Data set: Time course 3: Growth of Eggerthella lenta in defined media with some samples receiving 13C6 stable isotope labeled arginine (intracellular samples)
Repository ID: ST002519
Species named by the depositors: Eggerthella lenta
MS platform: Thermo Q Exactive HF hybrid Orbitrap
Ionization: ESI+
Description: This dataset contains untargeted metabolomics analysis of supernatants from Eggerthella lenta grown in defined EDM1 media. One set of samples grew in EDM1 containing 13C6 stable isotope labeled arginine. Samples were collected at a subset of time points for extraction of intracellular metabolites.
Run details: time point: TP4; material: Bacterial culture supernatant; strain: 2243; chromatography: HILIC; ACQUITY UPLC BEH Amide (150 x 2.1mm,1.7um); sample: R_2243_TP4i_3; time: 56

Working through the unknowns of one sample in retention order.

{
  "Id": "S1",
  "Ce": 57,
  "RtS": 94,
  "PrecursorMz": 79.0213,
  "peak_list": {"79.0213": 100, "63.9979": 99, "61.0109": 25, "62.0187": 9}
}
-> Neutral losses: H2O to 61.0109. Best structure, with high confidence: Dimethyl sulfoxide, C[S+](C)[O-] (C2H6OS, [M+H]+).
Candidates for C2H6OS [M+H]+, with the chance of each: Dimethyl sulfoxide, C[S+](C)[O-], p=90% | none of these, p=10%

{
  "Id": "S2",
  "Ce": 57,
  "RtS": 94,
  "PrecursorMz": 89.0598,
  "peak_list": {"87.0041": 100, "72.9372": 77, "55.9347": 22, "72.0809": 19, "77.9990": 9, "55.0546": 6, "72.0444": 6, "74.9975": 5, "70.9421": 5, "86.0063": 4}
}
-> Composition C4H9O2+; not identified further. This scan alone may not settle the call. Some main peaks are unassigned, so the spectrum may be mixed. The spectrum may be mixed.

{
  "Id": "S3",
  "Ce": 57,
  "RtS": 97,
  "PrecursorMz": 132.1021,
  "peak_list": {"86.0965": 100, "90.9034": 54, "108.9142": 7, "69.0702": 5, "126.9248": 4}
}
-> Neutral losses: CH2O2 to 86.0965. Assigned ions: 86.0965 C5H12N+, 69.0702 C5H9+. Tentatively Leucine, CC(C)CC(N)C(=O)O or a related isomer (C6H13NO2, [M+H]+).
Candidates for C6H13NO2 [M+H]+, with the chance of each: Leucine, CC(C)CC(N)C(=O)O, p=55% | Isoleucine, CCC(C)C(N)C(=O)O, p=10% | none of these, p=35%

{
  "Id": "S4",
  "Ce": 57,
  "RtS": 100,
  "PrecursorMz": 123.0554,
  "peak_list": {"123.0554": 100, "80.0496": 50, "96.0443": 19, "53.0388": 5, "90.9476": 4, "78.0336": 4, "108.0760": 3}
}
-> Neutral losses: HCN to 96.0443, HNCO to 80.0496. [M+H]+ of C6H6N2O; probably Nicotinamide, NC(=O)c1cccnc1 or a near isomer. The spectrum may be mixed.
Candidates for C6H6N2O [M+H]+, with the chance of each: Nicotinamide, NC(=O)c1cccnc1, p=44% | none of these, p=56%

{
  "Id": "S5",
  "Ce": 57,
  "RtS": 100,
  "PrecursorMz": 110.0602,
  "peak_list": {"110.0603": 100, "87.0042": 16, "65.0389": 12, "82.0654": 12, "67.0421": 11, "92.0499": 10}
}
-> Neutral losses: H2O to 92.0499, CO to 82.0654, CH3NO to 65.0389. Main product ions: 82.0654 C5H8N+, 65.0389 C5H5+. C6H8NO+; most likely C6H7NO as [M+H]+. No structure assigned. The spectrum may be mixed.
Candidates for C6H7NO [M+H]+, with the chance of each: 3-Hydroxy-2-methylpyridine, Cc1ncccc1O, p=18% | 2-aminophenol, Nc1ccccc1O, p=3% | none of these, p=79%

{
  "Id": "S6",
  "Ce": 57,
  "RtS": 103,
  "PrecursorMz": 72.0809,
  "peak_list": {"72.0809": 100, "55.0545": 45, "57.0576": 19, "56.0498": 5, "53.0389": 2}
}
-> Neutral losses: NH3 to 55.0545. Fragments: 56.0498 C3H6N+, 55.0545 C4H7+. C4H10N+; most likely C4H9N as [M+H]+. No structure assigned.
Candidates, with the chance of each: Pyrrolidine, C1CCNC1 as [M+H]+, p=42% | 1-amino-2-methylpropan-2-ol, CC(C)(O)CN as [M+H-H2O]+, p=5% | none of these, p=53%

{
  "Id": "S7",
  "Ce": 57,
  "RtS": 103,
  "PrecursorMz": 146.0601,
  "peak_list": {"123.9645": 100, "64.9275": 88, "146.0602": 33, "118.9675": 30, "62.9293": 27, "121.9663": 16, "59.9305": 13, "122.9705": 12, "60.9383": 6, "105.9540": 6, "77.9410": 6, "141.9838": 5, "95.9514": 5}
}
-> Reads as inorganic or metal-containing ion. The spectrum may be mixed.

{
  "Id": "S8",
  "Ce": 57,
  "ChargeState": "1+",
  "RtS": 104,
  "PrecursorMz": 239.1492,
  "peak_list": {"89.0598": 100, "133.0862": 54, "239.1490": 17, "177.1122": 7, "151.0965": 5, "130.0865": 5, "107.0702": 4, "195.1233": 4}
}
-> Fragment formulas: 177.1122 C8H17O4+, 133.0862 C6H13O3+, 89.0598 C4H9O2+. [M+H]+ of C10H22O6, probably pentaethylene glycol, OCCOCCOCCOCCOCCO. Likely class: Organooxygen compounds.
Candidates for C10H22O6 [M+H]+, with the chance of each: pentaethylene glycol, OCCOCCOCCOCCOCCO, p=90% | none of these, p=10%

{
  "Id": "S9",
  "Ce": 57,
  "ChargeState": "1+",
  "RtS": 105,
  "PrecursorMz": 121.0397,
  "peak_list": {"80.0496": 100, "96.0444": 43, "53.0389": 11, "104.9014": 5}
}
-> Tentative composition C6H5N2O+. Some main peaks are unassigned, so the spectrum may be mixed.

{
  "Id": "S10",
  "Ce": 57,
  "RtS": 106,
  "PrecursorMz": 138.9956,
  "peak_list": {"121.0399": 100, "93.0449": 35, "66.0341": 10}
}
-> Reads as inorganic or metal-containing ion. This scan alone may not settle the call. The spectrum may be mixed.

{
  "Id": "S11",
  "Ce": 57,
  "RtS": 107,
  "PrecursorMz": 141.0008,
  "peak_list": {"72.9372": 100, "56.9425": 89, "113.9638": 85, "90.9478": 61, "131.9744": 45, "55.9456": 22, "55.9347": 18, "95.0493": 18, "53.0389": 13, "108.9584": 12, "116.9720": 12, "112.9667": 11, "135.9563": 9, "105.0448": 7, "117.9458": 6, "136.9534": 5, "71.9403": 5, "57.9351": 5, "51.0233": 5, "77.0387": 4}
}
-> Reads as inorganic or metal-containing ion.

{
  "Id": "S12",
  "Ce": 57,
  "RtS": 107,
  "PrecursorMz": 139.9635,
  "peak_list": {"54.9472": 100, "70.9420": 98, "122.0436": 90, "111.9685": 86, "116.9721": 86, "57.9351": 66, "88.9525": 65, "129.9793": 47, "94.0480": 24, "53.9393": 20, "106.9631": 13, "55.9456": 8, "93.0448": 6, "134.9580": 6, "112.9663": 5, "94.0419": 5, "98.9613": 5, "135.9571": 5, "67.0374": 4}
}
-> Reads as inorganic or metal-containing ion. The spectrum may be mixed.

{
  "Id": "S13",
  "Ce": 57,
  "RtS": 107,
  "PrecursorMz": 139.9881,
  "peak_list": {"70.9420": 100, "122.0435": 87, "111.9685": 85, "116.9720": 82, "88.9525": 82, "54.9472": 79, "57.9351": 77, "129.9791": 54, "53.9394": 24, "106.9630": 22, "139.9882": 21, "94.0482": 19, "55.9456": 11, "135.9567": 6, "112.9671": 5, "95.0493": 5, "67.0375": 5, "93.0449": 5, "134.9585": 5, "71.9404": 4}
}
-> Reads as inorganic or metal-containing ion. The spectrum may be mixed.

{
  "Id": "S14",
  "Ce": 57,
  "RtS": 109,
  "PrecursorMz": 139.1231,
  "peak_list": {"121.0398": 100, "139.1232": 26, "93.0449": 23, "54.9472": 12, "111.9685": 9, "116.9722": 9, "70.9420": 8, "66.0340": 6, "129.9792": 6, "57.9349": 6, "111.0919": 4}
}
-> Tentative composition C8H15N2+. This scan alone may not settle the call. Some main peaks are unassigned, so the spectrum may be mixed. The spectrum may be mixed.

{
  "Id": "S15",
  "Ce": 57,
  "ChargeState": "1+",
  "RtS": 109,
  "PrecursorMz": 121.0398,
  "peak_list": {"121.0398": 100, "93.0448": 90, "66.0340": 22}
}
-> Neutral losses: CO to 93.0448. Assigned ions: 93.0448 C5H5N2+, 66.0340 C4H4N+. Composition C6H5N2O+; not identified further.
Candidates for C6H6N2O2 [M+H-H2O]+, with the chance of each: Urocanic acid, O=C(O)C=Cc1cnc[nH]1, p=30% | none of these, p=70%
